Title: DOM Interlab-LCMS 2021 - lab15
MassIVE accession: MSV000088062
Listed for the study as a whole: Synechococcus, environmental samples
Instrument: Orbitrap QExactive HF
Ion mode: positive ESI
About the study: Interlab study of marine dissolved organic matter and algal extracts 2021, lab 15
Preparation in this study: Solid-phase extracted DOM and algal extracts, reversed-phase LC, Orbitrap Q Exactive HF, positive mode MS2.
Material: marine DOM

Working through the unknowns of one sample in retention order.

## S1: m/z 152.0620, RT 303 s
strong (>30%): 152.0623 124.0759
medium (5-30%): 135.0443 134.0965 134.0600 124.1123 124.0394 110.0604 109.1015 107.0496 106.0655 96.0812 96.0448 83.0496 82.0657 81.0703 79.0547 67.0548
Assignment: Not annotated.

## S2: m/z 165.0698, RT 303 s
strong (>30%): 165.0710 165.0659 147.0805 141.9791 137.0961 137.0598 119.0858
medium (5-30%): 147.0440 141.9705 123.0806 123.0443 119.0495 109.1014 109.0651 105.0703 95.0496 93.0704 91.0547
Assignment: Small ions: 91.0547 C7H7+. Commonly read as 91.0547 (benzyl or tropylium), though other structures fit.

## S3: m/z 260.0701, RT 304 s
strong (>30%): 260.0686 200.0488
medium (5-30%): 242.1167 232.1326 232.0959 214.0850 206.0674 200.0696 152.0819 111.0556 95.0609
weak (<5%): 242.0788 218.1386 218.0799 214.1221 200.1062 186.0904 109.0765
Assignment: Neutral losses: C2H4O2 to 200.0488. Small ions: 152.0819 C7H10N3O+, 111.0556 C5H7N2O+, 109.0765 C6H9N2+, 95.0609 C5H7N2+.

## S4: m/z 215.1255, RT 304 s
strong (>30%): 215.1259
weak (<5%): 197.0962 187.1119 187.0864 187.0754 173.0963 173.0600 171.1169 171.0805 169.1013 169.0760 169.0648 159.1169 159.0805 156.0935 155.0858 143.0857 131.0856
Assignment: Unknown.

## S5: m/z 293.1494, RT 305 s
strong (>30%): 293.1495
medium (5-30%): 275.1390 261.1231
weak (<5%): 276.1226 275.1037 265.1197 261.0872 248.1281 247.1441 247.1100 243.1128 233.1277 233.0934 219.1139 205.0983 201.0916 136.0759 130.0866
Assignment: Best ion formula, uncertain: C15H21N2O4+.
Annotated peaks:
- 130.0866: C6H12NO2+
- 136.0759: C8H10NO+
- 201.0916: C13H13O2+ (C2H8N2O2 lost)
- 205.0983: C11H13N2O2+ (C4H8O2 lost)
- 219.1139: C12H15N2O2+ (C3H6O2 lost)
- 233.0934: C12H13N2O3+ (C3H8O lost)
- 243.1128: C14H15N2O2+ (CH6O2 lost)
- 247.1441: C14H19N2O2+ (CH2O2 lost)
- 248.1281: C14H18NO3+ (CH3NO lost)
- 265.1197: C13H17N2O4+ (C2H4 lost)
- 275.1390: C15H19N2O3+ (H2O lost)
- 293.1495: precursor

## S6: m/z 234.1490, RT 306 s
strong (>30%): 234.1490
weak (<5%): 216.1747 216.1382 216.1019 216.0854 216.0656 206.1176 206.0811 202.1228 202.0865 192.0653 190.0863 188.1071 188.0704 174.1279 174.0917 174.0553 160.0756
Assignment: Ion formula C14H20NO2+; adduct and structure open.
Annotated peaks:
- 160.0756: C10H10NO+ (C4H10O lost)
- 174.0917: C11H12NO+ (C3H8O lost)
- 174.1279: C12H16N+ (C2H4O2 lost)
- 188.1071: C12H14NO+ (C2H6O lost)
- 190.0863: C11H12NO2+ (C3H8 lost)
- 202.1228: C13H16NO+ (CH4O lost)
- 206.1176: C12H16NO2+ (C2H4 lost)
- 216.1382: C14H18NO+ (H2O lost)
- 234.1490: precursor

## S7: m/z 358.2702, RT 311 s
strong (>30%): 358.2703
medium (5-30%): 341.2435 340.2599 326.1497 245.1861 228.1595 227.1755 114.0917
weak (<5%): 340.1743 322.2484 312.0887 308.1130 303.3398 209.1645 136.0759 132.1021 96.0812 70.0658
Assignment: Ion formula C18H36N3O4+; adduct and structure open.
Annotated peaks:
- 70.0658: C4H8N+
- 96.0812: C6H10N+
- 114.0917: C6H12NO+
- 132.1021: C6H14NO2+
- 136.0759: C8H10NO+
- 227.1755: C12H23N2O2+
- 228.1595: C12H22NO3+
- 245.1861: C12H25N2O3+
- 340.2599: C18H34N3O3+ (H2O lost)
- 341.2435: C18H33N2O4+ (NH3 lost)
- 358.2703: precursor

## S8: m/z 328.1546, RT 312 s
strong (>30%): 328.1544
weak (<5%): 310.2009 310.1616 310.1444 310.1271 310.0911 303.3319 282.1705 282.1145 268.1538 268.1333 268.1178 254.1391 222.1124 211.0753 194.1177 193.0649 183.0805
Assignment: C19H22NO4+; most likely C19H21NO4 as [M+H]+. No structure assigned.

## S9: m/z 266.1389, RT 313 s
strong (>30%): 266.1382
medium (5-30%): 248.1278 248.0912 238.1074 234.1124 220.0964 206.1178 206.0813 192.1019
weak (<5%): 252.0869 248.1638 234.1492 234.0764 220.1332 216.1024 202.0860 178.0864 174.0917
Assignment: Ion formula C14H20NO4+; adduct and structure open.
Annotated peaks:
- 174.0917: C11H12NO+ (C3H8O3 lost)
- 178.0864: C10H12NO2+ (C4H8O2 lost)
- 192.1019: C11H14NO2+ (C3H6O2 lost)
- 202.0860: C12H12NO2+ (C2H8O2 lost)
- 206.0813: C11H12NO3+ (C3H8O lost)
- 206.1178: C12H16NO2+ (C2H4O2 lost)
- 216.1024: C13H14NO2+ (CH6O2 lost)
- 220.1332: C13H18NO2+ (CH2O2 lost)
- 234.1124: C13H16NO3+ (CH4O lost)
- 238.1074: C12H16NO4+ (C2H4 lost)
- 266.1382: precursor

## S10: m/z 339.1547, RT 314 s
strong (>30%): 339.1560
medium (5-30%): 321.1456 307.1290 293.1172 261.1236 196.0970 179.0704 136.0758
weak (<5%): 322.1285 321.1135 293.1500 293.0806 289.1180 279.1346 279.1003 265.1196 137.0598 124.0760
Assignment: Tentatively COC(=O)C(N)CCC(=O)NC(Cc1ccc(O)cc1)C(=O)OC or a related isomer (C16H22N2O6, [M+H]+). Likely class: Carboxylic acids and derivatives.
Candidates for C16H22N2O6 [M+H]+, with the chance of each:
- 0.25 COC(=O)C(N)CCC(=O)NC(Cc1ccc(O)cc1)C(=O)OC
- 0.75 none of these
Annotated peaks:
- 124.0760: C7H10NO+
- 136.0758: C8H10NO+
- 137.0598: C8H9O2+
- 179.0704: C10H11O3+
- 196.0970: C10H14NO3+
- 261.1236: C14H17N2O3+ (C2H6O3 lost)
- 265.1196: C13H17N2O4+ (C3H6O2 lost)
- 279.1346: C14H19N2O4+ (C2H4O2 lost)
- 293.1500: C15H21N2O4+ (CH2O2 lost)
- 307.1290: C15H19N2O5+ (CH4O lost)
- 321.1456: C16H21N2O5+ (H2O lost)
- 322.1285: C16H20NO6+ (NH3 lost)
- 339.1560: precursor

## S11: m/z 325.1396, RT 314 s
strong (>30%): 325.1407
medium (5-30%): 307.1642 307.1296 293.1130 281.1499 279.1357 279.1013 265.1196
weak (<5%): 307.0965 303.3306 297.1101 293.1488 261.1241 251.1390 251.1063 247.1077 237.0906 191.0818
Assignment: C15H21N2O6+; most likely C15H20N2O6 as [M+H]+. No structure assigned.
Annotated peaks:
- 191.0818: C10H11N2O2+
- 247.1077: C13H15N2O3+ (C2H6O3 lost)
- 251.1390: C13H19N2O3+ (C2H2O3 lost)
- 261.1241: C14H17N2O3+ (CH2O2 + H2O lost)
- 265.1196: C13H17N2O4+ (C2H4O2 lost)
- 279.1357: C14H19N2O4+ (CH2O2 lost)
- 281.1499: C14H21N2O4+ (CO2 lost)
- 297.1101: C13H17N2O6+ (C2H4 lost)
- 307.1296: C15H19N2O5+ (H2O lost)
- 325.1407: precursor

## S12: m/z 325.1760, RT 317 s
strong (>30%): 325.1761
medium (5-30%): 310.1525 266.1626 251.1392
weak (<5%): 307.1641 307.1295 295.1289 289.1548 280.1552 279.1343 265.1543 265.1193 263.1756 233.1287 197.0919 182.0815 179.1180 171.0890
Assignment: C16H25N2O5+; most likely C16H24N2O5 as [M+H]+. No structure assigned. This scan alone may not settle the call.
Candidates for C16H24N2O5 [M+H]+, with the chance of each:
- 0.12 COC1=C(NC2=CCCCC2)CC(O)(CO)CC1=NCC(=O)O (in silico)
- 0.88 none of these
Annotated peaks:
- 179.1180: C10H15N2O+
- 233.1287: C13H17N2O2+ (C3H8O3 lost)
- 251.1392: C13H19N2O3+ (C3H6O2 lost)
- 263.1756: C15H23N2O2+ (CH2O3 lost)
- 266.1626: C14H22N2O3+•
- 289.1548: C16H21N2O3+ (2 H2O lost)
- 295.1289: C14H19N2O5+ (C2H6 lost)
- 310.1525: C15H22N2O5+•
- 325.1761: precursor

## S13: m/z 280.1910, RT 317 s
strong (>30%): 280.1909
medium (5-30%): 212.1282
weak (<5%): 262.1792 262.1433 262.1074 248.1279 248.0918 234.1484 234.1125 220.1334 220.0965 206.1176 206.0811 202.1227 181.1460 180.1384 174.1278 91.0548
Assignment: Best ion formula, uncertain: C16H26NO3+.
Annotated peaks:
- 91.0548: C7H7+
- 174.1278: C12H16N+
- 180.1384: C11H18NO+
- 202.1227: C13H16NO+ (C3H10O2 lost)
- 206.1176: C12H16NO2+ (C4H10O lost)
- 212.1282: C11H18NO3+ (C5H8 lost)
- 220.1334: C13H18NO2+ (C3H8O lost)
- 280.1909: precursor

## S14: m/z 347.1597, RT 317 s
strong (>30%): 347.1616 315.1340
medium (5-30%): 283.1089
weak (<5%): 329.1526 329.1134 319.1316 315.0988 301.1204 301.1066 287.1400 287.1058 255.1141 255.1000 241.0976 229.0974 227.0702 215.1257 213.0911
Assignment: C18H23N2O5+; most likely C18H22N2O5 as [M+H]+. No structure assigned.
Annotated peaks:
- 213.0911: C14H13O2+
- 227.0702: C14H11O3+
- 229.0974: C13H13N2O2+
- 241.0976: C14H13N2O2+
- 255.1141: C15H15N2O2+ (C3H8O3 lost)
- 283.1089: C16H15N2O3+ (C2H8O2 lost)
- 287.1400: C16H19N2O3+ (C2H4O2 lost)
- 301.1204: C16H17N2O4+ (C2H6O lost)
- 315.1340: C17H19N2O4+ (CH4O lost)
- 347.1616: precursor

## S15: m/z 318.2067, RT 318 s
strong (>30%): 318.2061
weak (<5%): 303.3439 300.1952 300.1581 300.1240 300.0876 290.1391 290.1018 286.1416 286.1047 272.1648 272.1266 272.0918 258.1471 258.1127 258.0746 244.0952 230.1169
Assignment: Best ion formula, uncertain: C19H28NO3+.

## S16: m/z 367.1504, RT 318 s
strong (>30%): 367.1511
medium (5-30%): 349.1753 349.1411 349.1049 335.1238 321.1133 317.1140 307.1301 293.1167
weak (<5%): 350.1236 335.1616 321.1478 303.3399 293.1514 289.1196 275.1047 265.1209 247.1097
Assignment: Best ion formula, uncertain: C17H23N2O7+.
Annotated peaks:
- 275.1047: C14H15N2O4+ (C3H8O3 lost)
- 289.1196: C15H17N2O4+ (C2H6O3 lost)
- 293.1514: C15H21N2O4+ (C2H2O3 lost)
- 307.1301: C15H19N2O5+ (C2H4O2 lost)
- 317.1140: C16H17N2O5+ (CH6O2 lost)
- 335.1238: C16H19N2O6+ (CH4O lost)
- 349.1411: C17H21N2O6+ (H2O lost)
- 350.1236: C17H20NO7+ (NH3 lost)
- 367.1511: precursor

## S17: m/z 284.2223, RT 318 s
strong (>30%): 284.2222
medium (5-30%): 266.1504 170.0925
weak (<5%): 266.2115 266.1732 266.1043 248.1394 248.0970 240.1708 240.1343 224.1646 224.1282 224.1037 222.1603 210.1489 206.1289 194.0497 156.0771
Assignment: Neutral losses: H2O to 266.2115.

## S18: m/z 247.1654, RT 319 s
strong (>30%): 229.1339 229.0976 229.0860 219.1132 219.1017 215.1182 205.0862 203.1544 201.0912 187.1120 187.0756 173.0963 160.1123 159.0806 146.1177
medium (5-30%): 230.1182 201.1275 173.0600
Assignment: No annotation.

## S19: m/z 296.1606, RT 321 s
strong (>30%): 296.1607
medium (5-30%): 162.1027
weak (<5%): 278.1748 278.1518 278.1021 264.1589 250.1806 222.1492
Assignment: Best ion formula, uncertain: C14H22N3O4+. Another ion of the same compound would help confirm this.
Annotated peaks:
- 162.1027: C9H12N3+
- 222.1492: C13H20NO2+ (CH2N2O2 lost)
- 278.1518: C14H20N3O3+ (H2O lost)
- 296.1607: precursor

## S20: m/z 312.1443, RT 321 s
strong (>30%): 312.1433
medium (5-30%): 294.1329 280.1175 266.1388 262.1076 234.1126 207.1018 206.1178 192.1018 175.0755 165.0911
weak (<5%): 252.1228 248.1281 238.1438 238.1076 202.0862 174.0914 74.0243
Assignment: Neutral losses: CH2O2 to 266.1388, CH2O2 + H2O to 248.1281, C2H2O3 to 238.1438. Small ions: 74.0243 C2H4NO2+.

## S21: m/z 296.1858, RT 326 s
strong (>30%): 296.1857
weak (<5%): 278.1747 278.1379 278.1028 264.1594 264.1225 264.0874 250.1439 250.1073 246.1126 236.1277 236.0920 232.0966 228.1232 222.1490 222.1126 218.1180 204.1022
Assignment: Neutral losses: CH4O to 264.1594, C2H6O to 250.1439, C5H8 to 228.1232.

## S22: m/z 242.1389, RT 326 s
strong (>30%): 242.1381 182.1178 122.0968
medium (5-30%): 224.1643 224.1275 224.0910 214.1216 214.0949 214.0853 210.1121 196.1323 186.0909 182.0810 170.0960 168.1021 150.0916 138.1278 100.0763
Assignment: [M+H]+ of C12H19NO4; best candidate, uncertain: C=C(C)C1CNC(C(=O)OC)C1CC(=O)OC. Likely class: Carboxylic acids and derivatives. This scan alone may not settle the call.
Candidates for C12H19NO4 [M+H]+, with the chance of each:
- 0.57 C=C(C)C1CNC(C(=O)OC)C1CC(=O)OC
- 0.43 none of these
Annotated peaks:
- 100.0763: C5H10NO+
- 122.0968: C8H12N+
- 138.1278: C9H16N+
- 150.0916: C9H12NO+ (C3H8O3 lost)
- 168.1021: C9H14NO2+ (C3H6O2 lost)
- 182.0810: C9H12NO3+ (C3H8O lost)
- 182.1178: C10H16NO2+ (C2H4O2 lost)
- 242.1381: precursor

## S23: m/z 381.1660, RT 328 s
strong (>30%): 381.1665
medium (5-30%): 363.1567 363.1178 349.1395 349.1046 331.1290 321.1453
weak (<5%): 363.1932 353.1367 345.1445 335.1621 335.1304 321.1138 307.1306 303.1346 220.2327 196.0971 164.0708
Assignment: Best ion formula, uncertain: C18H25N2O7+. This scan alone may not settle the call.
Annotated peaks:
- 164.0708: C9H10NO2+
- 196.0971: C10H14NO3+
- 303.1346: C16H19N2O4+ (C2H6O3 lost)
- 307.1306: C15H19N2O5+ (C3H6O2 lost)
- 321.1453: C16H21N2O5+ (C2H4O2 lost)
- 331.1290: C17H19N2O5+ (CH6O2 lost)
- 335.1621: C17H23N2O5+ (CH2O2 lost)
- 345.1445: C18H21N2O5+ (2 H2O lost)
- 349.1395: C17H21N2O6+ (CH4O lost)
- 353.1367: C16H21N2O7+ (C2H4 lost)
- 363.1567: C18H23N2O6+ (H2O lost)
- 381.1665: precursor

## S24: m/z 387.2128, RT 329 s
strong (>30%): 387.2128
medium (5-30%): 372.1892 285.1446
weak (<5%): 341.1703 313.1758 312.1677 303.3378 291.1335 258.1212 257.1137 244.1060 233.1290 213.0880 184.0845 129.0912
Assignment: Small ions: 129.0912 C7H13O2+. Candidate ion formulas, none certain: C18H31N2O7+, score 0.48.

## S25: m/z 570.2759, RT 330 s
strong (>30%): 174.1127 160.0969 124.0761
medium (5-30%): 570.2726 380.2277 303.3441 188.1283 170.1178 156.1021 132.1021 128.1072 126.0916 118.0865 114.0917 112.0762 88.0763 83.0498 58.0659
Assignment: Best ion formula, uncertain: C24H44NO14+.
Annotated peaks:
- 58.0659: C3H8N+
- 83.0498: C5H7O+
- 88.0763: C4H10NO+
- 112.0762: C6H10NO+
- 114.0917: C6H12NO+
- 118.0865: C5H12NO2+
- 124.0761: C7H10NO+
- 126.0916: C7H12NO+
- 128.1072: C7H14NO+
- 132.1021: C6H14NO2+
- 156.1021: C8H14NO2+
- 160.0969: C7H14NO3+
- 170.1178: C9H16NO2+
- 174.1127: C8H16NO3+
- 188.1283: C9H18NO3+
- 570.2726: precursor
